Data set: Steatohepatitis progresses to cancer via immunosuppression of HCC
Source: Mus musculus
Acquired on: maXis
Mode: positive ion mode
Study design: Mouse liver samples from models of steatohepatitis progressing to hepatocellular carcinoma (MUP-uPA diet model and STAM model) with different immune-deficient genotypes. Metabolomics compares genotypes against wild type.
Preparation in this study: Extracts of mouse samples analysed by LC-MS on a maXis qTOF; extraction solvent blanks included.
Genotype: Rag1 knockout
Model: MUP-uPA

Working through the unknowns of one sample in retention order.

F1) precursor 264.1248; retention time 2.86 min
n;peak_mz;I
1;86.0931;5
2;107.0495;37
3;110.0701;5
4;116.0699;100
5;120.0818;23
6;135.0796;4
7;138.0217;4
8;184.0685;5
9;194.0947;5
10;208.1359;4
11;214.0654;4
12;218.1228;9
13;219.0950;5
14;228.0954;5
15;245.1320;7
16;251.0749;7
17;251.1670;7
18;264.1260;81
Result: C14H18NO4+; most likely C14H17NO4 as [M+H]+. No structure assigned.

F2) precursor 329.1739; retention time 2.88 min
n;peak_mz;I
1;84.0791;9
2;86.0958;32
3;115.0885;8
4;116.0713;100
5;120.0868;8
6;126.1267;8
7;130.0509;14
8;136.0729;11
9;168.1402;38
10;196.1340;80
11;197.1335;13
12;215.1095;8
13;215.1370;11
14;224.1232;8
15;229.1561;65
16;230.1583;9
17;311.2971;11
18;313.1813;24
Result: Losses from the precursor: C5H8O4 to 197.1335. Best ion formula, uncertain: C15H25N2O6+. A better scan would help confirm this.

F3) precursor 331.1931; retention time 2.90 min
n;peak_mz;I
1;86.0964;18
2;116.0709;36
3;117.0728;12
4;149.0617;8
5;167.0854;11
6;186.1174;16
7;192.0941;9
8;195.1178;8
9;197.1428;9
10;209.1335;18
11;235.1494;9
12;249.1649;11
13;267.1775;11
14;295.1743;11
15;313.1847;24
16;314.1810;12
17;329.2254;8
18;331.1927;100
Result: Losses from the precursor: H2O to 313.1847, 2 H2O to 295.1743, CH2O2 + H2O to 267.1775. Low-mass fragments fit 116.0709 C5H10NO2+, 86.0964 C5H12N+. Possible markers: 86.0964 (leucine or isoleucine immonium).

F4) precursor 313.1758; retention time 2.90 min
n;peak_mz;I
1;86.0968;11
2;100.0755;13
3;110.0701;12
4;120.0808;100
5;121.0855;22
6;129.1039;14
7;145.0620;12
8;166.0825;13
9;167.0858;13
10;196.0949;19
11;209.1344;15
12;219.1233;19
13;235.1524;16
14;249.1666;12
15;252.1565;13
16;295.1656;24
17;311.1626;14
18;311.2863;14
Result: Losses from the precursor: H2O to 295.1656. Low-mass fragments fit 86.0968 C5H12N+.

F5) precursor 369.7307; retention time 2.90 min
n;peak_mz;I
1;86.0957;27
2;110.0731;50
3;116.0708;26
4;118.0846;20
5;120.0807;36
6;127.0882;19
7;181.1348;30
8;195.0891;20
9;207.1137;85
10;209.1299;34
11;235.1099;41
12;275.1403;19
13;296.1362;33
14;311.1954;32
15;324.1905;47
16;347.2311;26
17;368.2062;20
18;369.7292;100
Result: Low-mass fragments fit 116.0708 C5H10NO2+, 86.0957 C5H12N+. Possible markers: 86.0957 (leucine or isoleucine immonium).

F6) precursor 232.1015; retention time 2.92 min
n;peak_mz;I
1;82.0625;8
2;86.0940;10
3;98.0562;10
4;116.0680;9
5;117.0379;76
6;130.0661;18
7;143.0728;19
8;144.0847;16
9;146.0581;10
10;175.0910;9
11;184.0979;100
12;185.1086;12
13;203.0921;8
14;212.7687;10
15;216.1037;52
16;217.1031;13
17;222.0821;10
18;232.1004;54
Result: Losses from the precursor: CH4S to 184.0979. [M+H]+ of C10H17NO3S; best candidate, uncertain: 1-(4-methylsulfanylbutanoyl)pyrrolidine-2-carboxylic acid, CSCCCC(=O)N1CCCC1C(=O)O. A better scan would help confirm this.
Candidates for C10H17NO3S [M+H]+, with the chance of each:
1-(4-methylsulfanylbutanoyl)pyrrolidine-2-carboxylic acid, CSCCCC(=O)N1CCCC1C(=O)O 61%
not listed 39%

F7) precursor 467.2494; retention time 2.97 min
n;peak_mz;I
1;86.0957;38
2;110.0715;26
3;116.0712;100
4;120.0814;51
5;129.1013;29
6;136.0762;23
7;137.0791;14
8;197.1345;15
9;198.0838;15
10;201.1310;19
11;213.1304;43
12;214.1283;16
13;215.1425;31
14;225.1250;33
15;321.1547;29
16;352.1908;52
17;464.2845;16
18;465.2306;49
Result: Low-mass fragments fit 116.0712 C5H10NO2+, 86.0957 C5H12N+. Possible markers: 86.0957 (leucine or isoleucine immonium).

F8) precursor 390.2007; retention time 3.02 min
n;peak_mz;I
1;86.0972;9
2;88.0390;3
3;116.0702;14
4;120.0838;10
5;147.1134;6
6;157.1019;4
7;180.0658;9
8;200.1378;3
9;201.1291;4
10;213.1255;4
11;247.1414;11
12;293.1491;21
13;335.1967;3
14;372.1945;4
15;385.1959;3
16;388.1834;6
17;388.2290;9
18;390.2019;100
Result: C18H29N3NaO5+; most likely C18H29N3O5 as [M+Na]+. No structure assigned. Another ion of the same compound would help confirm this.

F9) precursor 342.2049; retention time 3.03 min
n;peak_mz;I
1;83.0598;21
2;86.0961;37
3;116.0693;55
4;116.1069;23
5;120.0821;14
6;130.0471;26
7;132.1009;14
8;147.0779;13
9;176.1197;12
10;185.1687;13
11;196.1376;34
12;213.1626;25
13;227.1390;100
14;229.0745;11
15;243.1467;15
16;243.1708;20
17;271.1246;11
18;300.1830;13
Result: Losses from the precursor: C5H7NO3 to 213.1626. Low-mass fragments fit 116.0693 C5H10NO2+, 86.0961 C5H12N+. Possible markers: 86.0961 (leucine or isoleucine immonium). Candidate ion formulas, none certain: C16H28N3O5+ 0.15.

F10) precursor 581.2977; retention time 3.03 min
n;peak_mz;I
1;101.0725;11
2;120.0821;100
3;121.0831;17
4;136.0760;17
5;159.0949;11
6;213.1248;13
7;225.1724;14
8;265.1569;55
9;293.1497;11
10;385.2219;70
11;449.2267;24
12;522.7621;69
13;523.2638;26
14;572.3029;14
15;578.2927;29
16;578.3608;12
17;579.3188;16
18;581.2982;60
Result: Low-mass fragments fit 101.0725 C4H9N2O+.

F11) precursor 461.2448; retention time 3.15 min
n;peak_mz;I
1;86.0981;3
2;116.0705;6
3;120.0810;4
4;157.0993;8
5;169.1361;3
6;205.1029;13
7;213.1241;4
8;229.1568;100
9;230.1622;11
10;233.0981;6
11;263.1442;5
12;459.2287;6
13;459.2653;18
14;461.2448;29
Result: Fragment formulas: 229.1568 C11H21N2O3+, 213.1241 C10H17N2O3+, 157.0993 C7H13N2O2+, 116.0705 C5H10NO2+. C20H37N4O6S+; most likely C20H36N4O6S as [M+H]+. No structure assigned.
Candidates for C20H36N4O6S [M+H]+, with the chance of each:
CCC(C)C(NC(=O)C1CCCN1C(=O)C(CCSC)NC(=O)C(N)C(C)O)C(=O)O (in silico) 13%
CSCCC(NC(=O)C(N)C(C)O)C(=O)N1CCCC1C(=O)NC(CC(C)C)C(=O)O (in silico) 6%
not listed 81%

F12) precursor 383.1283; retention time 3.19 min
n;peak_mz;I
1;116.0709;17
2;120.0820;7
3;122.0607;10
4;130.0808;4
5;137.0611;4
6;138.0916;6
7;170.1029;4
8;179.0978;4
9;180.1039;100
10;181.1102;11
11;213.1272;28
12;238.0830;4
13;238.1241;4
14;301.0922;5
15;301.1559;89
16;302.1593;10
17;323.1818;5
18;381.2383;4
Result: Low-mass fragments fit 116.0709 C5H10NO2+. Candidate ion formulas, none certain: C17H23N2O6S+ 0.11.

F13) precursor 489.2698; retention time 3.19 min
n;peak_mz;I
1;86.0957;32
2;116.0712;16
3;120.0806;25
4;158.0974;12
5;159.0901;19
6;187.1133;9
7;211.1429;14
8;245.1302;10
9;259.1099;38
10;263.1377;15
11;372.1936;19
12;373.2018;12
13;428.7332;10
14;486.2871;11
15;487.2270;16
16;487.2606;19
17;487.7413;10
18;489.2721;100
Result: Low-mass fragments fit 116.0712 C5H10NO2+, 86.0957 C5H12N+. Possible markers: 86.0957 (leucine or isoleucine immonium).

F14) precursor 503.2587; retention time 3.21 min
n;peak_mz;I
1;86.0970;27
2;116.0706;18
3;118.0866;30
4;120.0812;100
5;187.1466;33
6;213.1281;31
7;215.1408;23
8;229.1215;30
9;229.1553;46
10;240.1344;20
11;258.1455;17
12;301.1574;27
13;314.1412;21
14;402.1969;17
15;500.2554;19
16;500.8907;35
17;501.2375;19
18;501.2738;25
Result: Low-mass fragments fit 118.0866 C5H12NO2+, 116.0706 C5H10NO2+, 86.0970 C5H12N+. Possible markers: 86.0970 (leucine or isoleucine immonium).

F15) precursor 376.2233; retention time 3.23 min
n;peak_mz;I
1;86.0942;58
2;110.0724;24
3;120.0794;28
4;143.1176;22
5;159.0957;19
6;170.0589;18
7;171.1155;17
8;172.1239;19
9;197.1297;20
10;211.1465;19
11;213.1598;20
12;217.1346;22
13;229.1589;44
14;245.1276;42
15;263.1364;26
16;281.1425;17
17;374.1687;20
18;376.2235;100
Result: C20H30N3O4+; most likely C20H29N3O4 as [M+H]+. No structure assigned. A better scan would help confirm this.
Candidates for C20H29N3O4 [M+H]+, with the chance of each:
Phe-Pro-Ile, CCC(C)C(NC(=O)C1CCCN1C(=O)C(N)Cc1ccccc1)C(=O)O 7%
Pro-Phe-Ile, CCC(C)C(NC(=O)C(Cc1ccccc1)NC(=O)C1CCCN1)C(=O)O 7%
Leu-Pro-Phe, CC(C)CC(N)C(=O)N1CCCC1C(=O)NC(Cc1ccccc1)C(=O)O 4%
not listed 82%

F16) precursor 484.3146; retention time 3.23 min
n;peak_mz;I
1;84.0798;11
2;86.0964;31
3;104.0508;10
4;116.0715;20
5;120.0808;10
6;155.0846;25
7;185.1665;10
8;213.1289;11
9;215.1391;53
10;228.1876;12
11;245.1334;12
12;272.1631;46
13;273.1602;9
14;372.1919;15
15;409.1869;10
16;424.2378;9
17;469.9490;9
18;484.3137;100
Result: Best ion formula, uncertain: C23H42N5O6+. Another ion of the same compound would help confirm this.

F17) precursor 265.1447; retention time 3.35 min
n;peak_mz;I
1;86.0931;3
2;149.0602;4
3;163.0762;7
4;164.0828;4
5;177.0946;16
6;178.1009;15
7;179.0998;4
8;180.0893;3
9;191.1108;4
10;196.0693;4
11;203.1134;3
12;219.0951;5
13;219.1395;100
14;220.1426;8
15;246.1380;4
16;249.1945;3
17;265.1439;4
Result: Losses from the precursor: CH2O2 to 219.1395. The ion is C15H21O4+. A better scan would help confirm this.

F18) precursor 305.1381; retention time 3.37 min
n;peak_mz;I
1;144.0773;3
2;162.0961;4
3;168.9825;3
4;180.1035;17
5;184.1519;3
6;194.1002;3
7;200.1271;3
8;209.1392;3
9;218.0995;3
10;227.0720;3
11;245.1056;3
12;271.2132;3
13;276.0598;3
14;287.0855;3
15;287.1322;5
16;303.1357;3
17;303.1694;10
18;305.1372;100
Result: Best ion formula, uncertain: C15H22NaO5+. Another ion of the same compound would help confirm this.

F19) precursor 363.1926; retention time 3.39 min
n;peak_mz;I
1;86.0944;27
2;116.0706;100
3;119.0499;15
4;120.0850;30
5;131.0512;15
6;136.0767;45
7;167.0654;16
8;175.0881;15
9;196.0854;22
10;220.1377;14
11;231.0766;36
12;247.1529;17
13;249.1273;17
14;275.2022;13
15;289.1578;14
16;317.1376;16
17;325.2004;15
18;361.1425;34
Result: Main product ions: 247.1529 C12H23O5+, 231.0766 C12H11N2O3+, 136.0767 C8H10NO+, 116.0706 C5H10NO2+. Best ion formula, uncertain: C19H27N2O5+.
Candidates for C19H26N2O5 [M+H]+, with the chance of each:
CC(C)(C)OC(=O)NC(Cc1ccccc1)C(=O)N1CCCC1C(=O)O 38%
not listed 62%

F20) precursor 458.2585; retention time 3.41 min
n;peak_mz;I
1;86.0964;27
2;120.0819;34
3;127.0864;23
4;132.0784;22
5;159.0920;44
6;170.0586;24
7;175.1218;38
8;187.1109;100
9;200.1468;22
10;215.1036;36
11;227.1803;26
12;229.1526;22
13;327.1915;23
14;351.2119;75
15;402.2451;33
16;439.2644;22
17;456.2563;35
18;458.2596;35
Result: Low-mass fragments fit 86.0964 C5H12N+. Possible markers: 86.0964 (leucine or isoleucine immonium).

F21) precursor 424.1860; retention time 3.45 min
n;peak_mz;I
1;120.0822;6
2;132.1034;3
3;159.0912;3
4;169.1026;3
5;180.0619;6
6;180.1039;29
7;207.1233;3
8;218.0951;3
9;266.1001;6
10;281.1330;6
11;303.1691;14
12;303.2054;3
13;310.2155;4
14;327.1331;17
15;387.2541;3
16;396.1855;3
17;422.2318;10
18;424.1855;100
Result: Best ion formula, uncertain: C21H27N3NaO5+. Another ion of the same compound would help confirm this.

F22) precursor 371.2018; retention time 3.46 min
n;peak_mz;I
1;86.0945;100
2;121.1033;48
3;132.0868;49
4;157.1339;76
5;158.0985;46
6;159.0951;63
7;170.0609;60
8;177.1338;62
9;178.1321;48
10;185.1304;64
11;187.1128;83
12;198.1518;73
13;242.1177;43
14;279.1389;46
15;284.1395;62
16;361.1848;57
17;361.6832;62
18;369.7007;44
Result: Low-mass fragments fit 121.1033 C9H13+.

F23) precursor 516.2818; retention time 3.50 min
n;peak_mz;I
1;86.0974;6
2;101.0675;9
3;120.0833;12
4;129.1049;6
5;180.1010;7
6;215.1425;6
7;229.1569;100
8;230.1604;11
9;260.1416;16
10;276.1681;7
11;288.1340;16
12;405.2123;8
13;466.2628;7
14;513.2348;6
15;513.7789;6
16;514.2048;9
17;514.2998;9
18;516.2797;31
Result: Low-mass fragments fit 86.0974 C5H12N+.

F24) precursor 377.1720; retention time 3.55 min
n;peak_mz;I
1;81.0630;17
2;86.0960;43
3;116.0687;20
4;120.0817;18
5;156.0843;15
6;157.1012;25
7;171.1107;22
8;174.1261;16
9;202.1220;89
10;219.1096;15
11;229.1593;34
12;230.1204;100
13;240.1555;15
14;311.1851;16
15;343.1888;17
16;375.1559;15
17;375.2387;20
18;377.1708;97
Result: Low-mass fragments fit 86.0960 C5H12N+. Possible markers: 86.0960 (leucine or isoleucine immonium).

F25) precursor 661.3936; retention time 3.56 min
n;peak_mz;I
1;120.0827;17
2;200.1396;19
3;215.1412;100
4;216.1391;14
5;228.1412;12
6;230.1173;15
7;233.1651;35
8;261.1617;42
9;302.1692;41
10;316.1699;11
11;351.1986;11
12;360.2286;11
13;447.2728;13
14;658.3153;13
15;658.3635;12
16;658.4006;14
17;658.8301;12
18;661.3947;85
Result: C33H53N6O8+; most likely C33H52N6O8 as [M+H]+. No structure assigned. Class: Polypeptides. A better scan would help confirm this.
Candidates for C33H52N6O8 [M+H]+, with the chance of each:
CC(C)CC(NC(=O)C(N)Cc1ccccc1)C(=O)NC(C(=O)NC(CO)C(=O)N1CCCC1C(=O)NC(C(=O)O)C(C)C)C(C)C (in silico) 8%
CCC(C)C(NC(=O)C(N)Cc1ccccc1)C(=O)NC(C(=O)NC(CO)C(=O)N1CCCC1C(=O)NC(C(=O)O)C(C)C)C(C)C (in silico) 4%
not listed 88%
